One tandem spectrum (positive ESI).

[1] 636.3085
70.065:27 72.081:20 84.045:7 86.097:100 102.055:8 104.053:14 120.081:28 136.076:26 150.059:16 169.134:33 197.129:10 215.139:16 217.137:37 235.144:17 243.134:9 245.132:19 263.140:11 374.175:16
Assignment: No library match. Formula: undetermined. Small ions: 169.134 C9H17N2O+, 136.076 C8H10NO+, 120.081 C8H10N+, 102.055 C4H8NO2+, 86.097 C5H12N+, 84.045 C4H6NO+, 72.081 C4H10N+, 70.065 C4H8N+. tR 166 s.

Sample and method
Sample origin: Mus musculus
Instrument: Q-Exactive
Study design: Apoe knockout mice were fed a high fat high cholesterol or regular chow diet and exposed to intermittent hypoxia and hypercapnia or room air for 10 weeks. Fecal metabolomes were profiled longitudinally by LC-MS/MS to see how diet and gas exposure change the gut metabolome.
Sample: genotype: Apoe knockout; material: feces
Title: ApoEKO IHC mousegut
Repository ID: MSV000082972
